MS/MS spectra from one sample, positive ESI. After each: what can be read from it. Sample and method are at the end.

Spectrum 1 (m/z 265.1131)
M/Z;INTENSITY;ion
81.0452;5;C4H5N2+ loss of C8H12N2OS
84.0813;14;C5H10N+ loss of C7H7N3OS
95.0602;7;C5H7N2+ loss of C7H10N2OS
98.9762;7;
110.0623;5;
114.0673;5;C4H8N3O+ loss of C8H9NS
116.0686;4;
120.0822;5;C8H10N+ loss of C4H7N3OS
122.0717;100;C6H8N3+ loss of C6H9NOS
123.0742;11;
131.0599;6;C8H7N2+ loss of C4H10N2OS
133.0732;5;
134.0627;5;
135.0938;7;
136.9303;5;
138.0556;5;
144.0489;37;C6H10NOS+ loss of C6H7N3
147.0899;6;
150.0546;8;
150.0880;5;
152.0572;17;
158.9975;4;
161.0746;5;C6H13N2OS+ loss of C6H4N2
165.1025;8;C9H13N2O+ loss of C3H4N2S
166.0895;5;
167.0876;7;
170.0822;5;
179.0452;10;
197.0563;22;
200.1288;9;
209.1287;5;
219.0795;5;
228.1238;5;
235.1435;14;
246.0883;5;
246.1369;5;
Interpretation: Best ion formula, uncertain: C12H17N4OS+. Likely class: Diazines. Observed at 0.2 min.

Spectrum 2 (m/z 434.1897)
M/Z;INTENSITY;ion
72.0806;6;C4H10N+
84.0815;3;C5H10N+
98.0974;4;C6H12N+
112.0398;6;C5H6NO2+
112.1133;8;C7H14N+
127.0878;25;C6H11N2O+
151.0874;5;C8H11N2O+
159.0583;6;
169.0978;60;C8H13N2O2+
170.1031;4;
183.1143;9;C9H15N2O2+
201.0705;52;
202.0744;5;
203.0682;5;C8H15N2S2+
235.0569;12;
239.1947;4;
240.1703;6;
246.1310;4;C15H20NS+ loss of C2H12N4O4S
257.1962;12;
266.1011;4;
267.1818;6;C13H23N4O2+ loss of C4H9NO2S2
272.1445;8;C12H22N3O2S+ loss of C5H10N2O2S
274.1573;4;
289.1706;5;C12H25N4O2S+ loss of C5H7NO2S
304.1151;6;C12H22N3O2S2+ loss of C5H10N2O2
306.1302;11;
323.1560;22;C15H23N4O2S+ loss of C2H9NO2S
324.1608;4;
347.1569;3;C14H27N4O2S2+ loss of C3H5NO2
374.1681;6;C15H28N5O2S2+ loss of C2H4O2
389.1747;3;
392.1802;16;C15H30N5O3S2+ loss of C2H2O
406.1968;5;C16H32N5O3S2+ loss of CO
416.1795;12;C17H30N5O3S2+ loss of H2O
417.1798;5;
434.1893;100;precursor
Interpretation: Ion C17H32N5O4S2+, likely [M+H]+ of C17H31N5O4S2; structure open. Likely class: Carboxylic acids and derivatives. Observed at 0.4 min.

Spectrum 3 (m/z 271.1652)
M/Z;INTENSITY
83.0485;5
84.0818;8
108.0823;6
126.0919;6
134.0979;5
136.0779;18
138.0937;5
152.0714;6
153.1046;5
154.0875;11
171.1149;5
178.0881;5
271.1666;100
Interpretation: Best ion formula, uncertain: C13H23N2O4+. A better scan would help confirm this. Observed at 2.1 min.

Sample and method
Organism or sample type: Mus musculus
MS platform: maXis
Preparation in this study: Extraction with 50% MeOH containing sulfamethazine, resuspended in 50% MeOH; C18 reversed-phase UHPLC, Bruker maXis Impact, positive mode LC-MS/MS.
Sample metadata: genotype: TH-Cre; material: fecal pellet; latitude and longitude as deposited: 34.15 N, 118.14 W; extract: 50% methanol; time: post-injection day 5; treatment: control (no stimulation); method: C18 UHPLC maXis positive
Study: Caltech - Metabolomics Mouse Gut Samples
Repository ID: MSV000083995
